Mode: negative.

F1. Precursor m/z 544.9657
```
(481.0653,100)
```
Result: Likely inorganic or metal-containing ion. This scan alone may not settle the call. (p = 0.78). RT = 100.8 min Energy setting: 35.

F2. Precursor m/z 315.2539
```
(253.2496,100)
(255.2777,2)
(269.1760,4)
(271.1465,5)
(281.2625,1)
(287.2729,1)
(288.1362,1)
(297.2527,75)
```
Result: Tentative composition C18H35O4-. Some main peaks are unassigned, so the spectrum may be mixed. RT = 100.8 min Energy setting: 35.

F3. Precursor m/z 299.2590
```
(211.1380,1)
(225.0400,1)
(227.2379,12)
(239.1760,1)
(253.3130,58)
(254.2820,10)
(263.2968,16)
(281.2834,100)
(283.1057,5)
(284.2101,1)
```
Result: Tentative composition C18H35O3-. Some main peaks are unassigned, so the spectrum may be mixed. RT = 100.9 min Energy setting: 35.

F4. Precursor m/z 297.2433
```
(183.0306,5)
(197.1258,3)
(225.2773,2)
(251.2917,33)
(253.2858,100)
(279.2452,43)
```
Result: Tentative composition C18H33O3-. Some main peaks are unassigned, so the spectrum may be mixed. RT = 101.2 min Energy setting: 35.

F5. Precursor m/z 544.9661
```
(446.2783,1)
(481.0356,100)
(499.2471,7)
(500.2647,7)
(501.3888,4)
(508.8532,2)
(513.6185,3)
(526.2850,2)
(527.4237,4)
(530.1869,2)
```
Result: Likely inorganic or metal-containing ion. This scan alone may not settle the call. (p = 0.78). RT = 101.4 min Energy setting: 35.

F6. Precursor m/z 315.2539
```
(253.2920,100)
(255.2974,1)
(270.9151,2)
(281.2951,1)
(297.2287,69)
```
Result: Tentative composition C18H35O4-. Some main peaks are unassigned, so the spectrum may be mixed. RT = 101.4 min Energy setting: 35.

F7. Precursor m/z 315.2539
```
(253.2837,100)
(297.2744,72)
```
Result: Tentative composition C18H35O4-. Some main peaks are unassigned, so the spectrum may be mixed. RT = 101.9 min Energy setting: 35.

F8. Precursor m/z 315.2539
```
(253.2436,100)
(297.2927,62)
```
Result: Tentative composition C18H35O4-. Some main peaks are unassigned, so the spectrum may be mixed. RT = 101.9 min Energy setting: 35.

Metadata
Listed for the study as a whole: Petroselinum crispum, blank sample
Mass spectrometer: LTQ-FT (Thermo Fisher Scientific)
This injection: tissue: root; treatment: cultivation shelf grown; organism: Petroselinum crispum
Title: LC-MS analysis of parsley
Repository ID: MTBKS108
